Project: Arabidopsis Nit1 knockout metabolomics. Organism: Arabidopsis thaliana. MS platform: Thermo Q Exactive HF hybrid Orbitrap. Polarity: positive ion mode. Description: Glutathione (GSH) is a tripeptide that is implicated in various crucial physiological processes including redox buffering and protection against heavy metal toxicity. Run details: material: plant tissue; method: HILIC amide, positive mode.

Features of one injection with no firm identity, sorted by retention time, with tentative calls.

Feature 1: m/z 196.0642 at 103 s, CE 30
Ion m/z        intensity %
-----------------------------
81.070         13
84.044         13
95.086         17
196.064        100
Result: Ion formula probably C6H14NO4S+. A better scan would help confirm this. Estimated probability 0.87. The spectrum may be mixed.
Peak assignments: 196.064 C6H14NO4S+ precursor; 84.044 C4H6NO+; 81.070 C6H9+

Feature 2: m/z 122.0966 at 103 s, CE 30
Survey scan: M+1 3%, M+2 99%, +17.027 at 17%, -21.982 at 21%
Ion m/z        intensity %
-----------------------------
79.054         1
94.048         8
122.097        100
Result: Ion formula C8H12N+; adduct and structure open.

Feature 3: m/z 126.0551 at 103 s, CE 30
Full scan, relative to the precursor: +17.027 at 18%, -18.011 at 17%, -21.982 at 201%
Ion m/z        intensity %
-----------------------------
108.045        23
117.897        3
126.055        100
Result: Ion C6H8NO2+, likely [M+H]+ of C6H7NO2; structure open. A better scan would help confirm this. Estimated probability 0.76.
Peak assignments: 126.055 C6H8NO2+ precursor; 108.045 C6H6NO+

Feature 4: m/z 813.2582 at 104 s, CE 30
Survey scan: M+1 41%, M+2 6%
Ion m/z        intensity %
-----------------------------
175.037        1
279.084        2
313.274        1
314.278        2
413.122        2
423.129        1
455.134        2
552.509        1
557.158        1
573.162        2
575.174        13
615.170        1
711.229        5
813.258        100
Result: Ion C38H46NaO18+, likely [M+Na]+ of C38H46O18; structure open. Another ion of the same compound would help confirm this. Estimated probability 0.89.
Peak assignments: 813.258 C38H46NaO18+ precursor; 575.174 C26H32NaO13+; 573.162 C28H29O13+; 455.134 C24H23O9+; 423.129 C20H23O10+; 413.122 C20H22NaO8+; 313.274 C19H37O3+; 279.084 C12H16NaO6+; 175.037 C8H8NaO3+

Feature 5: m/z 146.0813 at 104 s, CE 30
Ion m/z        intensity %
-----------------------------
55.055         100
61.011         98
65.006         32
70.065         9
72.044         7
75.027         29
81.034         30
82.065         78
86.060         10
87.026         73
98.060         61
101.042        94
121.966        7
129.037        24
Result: [M+H]+ of C6H11NO3; a weak lead is N-Isobutyrylglycine, CC(C)C(=O)NCC(=O)O or something close to it. The spectrum may be mixed.

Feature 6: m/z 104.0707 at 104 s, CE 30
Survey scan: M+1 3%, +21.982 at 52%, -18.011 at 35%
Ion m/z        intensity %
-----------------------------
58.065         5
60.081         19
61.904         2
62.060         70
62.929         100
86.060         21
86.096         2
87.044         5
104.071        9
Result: Ion formula C4H10NO2+; adduct and structure open. Estimated probability 1.00.
Peak assignments: 104.071 C4H10NO2+ precursor; 87.044 C4H7O2+; 86.060 C4H8NO+; 62.060 C2H8NO+; 60.081 C3H10N+; 58.065 C3H8N+

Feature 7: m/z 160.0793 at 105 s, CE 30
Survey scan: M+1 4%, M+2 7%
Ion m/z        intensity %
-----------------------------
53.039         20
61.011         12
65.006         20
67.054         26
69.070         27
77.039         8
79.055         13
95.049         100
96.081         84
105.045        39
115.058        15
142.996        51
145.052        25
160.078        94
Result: [M+H]+ of C7H13NOS; a weak lead is 6-methylsulfinylhexanenitrile, C[S+]([O-])CCCCCC#N or something close to it. Estimated probability 0.51.
Possible structures for C7H13NOS [M+H]+ (probability): 6-methylsulfinylhexanenitrile, C[S+]([O-])CCCCCC#N, p=0.37; 6-(methylthio)hexanenitrile oxide, CSCCCCCC#[N+][O-], p=0.07; something else, p=0.56
Peak assignments: 160.078 C7H14NOS+ precursor; 115.058 C6H11S+; 96.081 C6H10N+; 95.049 C6H7O+; 79.055 C6H7+; 77.039 C6H5+; 69.070 C5H9+; 67.054 C5H7+; 65.006 CH5OS+; 61.011 C2H5S+; 53.039 C4H5+

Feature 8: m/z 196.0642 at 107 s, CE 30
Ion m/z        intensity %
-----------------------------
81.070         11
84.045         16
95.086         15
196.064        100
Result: [M+H]+ of C6H13NO4S, probably MES, O=S(=O)(O)CCN1CCOCC1. A better scan would help confirm this. Estimated probability 0.88. The spectrum may be mixed.
Possible structures for C6H13NO4S [M+H]+ (probability): MES, O=S(=O)(O)CCN1CCOCC1, p=0.88; something else, p=0.12
Peak assignments: 196.064 C6H14NO4S+ precursor; 84.045 C4H6NO+; 81.070 C6H9+

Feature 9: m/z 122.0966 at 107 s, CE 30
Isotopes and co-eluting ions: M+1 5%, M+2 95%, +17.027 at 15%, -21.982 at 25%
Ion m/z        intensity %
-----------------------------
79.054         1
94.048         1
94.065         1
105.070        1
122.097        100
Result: Ion C8H12N+, likely [M+H]+ of C8H11N; structure open. Estimated probability 0.87.
Possible structures for C8H11N [M+H]+ (probability): Phenethylamine, NCCc1ccccc1, p=0.30; 4-ethylaniline, CCc1ccc(N)cc1, p=0.05; something else, p=0.65
Peak assignments: 122.097 C8H12N+ precursor; 105.070 C8H9+; 94.065 C6H8N+; 79.054 C6H7+

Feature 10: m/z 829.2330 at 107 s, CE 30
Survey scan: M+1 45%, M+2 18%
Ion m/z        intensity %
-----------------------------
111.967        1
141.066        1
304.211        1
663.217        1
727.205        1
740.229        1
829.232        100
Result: Ion formula C38H46KO18+; adduct and structure open. Another ion of the same compound would help confirm this.

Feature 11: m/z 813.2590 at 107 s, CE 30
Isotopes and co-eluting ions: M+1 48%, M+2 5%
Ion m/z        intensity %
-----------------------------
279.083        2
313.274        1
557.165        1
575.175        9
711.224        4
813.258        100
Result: Ion C38H46NaO18+, likely [M+Na]+ of C38H46O18; structure open. Another ion of the same compound would help confirm this. Estimated probability 0.89.
Peak assignments: 813.258 C38H46NaO18+ precursor; 575.175 C26H32NaO13+; 313.274 C19H37O3+; 279.083 C12H16NaO6+

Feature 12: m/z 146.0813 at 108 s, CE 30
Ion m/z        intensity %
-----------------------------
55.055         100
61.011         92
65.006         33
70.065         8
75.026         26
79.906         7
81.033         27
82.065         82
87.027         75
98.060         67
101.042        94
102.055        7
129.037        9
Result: [M+H]+ of C6H11NO3; a weak lead is N-Isobutyrylglycine, CC(C)C(=O)NCC(=O)O or something close to it. The spectrum may be mixed.

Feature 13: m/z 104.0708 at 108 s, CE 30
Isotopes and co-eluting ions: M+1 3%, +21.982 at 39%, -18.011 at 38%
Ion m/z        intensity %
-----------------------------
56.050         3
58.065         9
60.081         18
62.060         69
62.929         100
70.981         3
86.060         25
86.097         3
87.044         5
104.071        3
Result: Ion formula C4H10NO2+; adduct and structure open. Estimated probability 1.00.
Peak assignments: 104.071 C4H10NO2+ precursor; 87.044 C4H7O2+; 86.060 C4H8NO+; 62.060 C2H8NO+; 60.081 C3H10N+; 58.065 C3H8N+

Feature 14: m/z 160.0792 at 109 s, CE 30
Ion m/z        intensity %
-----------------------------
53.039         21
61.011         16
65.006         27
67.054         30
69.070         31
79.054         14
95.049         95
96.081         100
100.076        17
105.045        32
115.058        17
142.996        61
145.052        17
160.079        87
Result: [M+H]+ of C7H13NOS; a weak lead is 6-methylsulfinylhexanenitrile, C[S+]([O-])CCCCCC#N or something close to it. Estimated probability 0.51.
Possible structures for C7H13NOS [M+H]+ (probability): 6-methylsulfinylhexanenitrile, C[S+]([O-])CCCCCC#N, p=0.37; 6-(methylthio)hexanenitrile oxide, CSCCCCCC#[N+][O-], p=0.07; something else, p=0.56
Peak assignments: 160.079 C7H14NOS+ precursor; 115.058 C6H11S+; 100.076 C5H10NO+; 96.081 C6H10N+; 95.049 C6H7O+; 79.054 C6H7+; 69.070 C5H9+; 67.054 C5H7+; 65.006 CH5OS+; 61.011 C2H5S+; 53.039 C4H5+

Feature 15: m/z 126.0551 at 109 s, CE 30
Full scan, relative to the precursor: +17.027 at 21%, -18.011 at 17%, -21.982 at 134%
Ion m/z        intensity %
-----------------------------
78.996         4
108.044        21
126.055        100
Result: Ion C6H8NO2+, likely [M+H]+ of C6H7NO2; structure open. A better scan would help confirm this. Estimated probability 0.76.
Peak assignments: 126.055 C6H8NO2+ precursor; 108.044 C6H6NO+
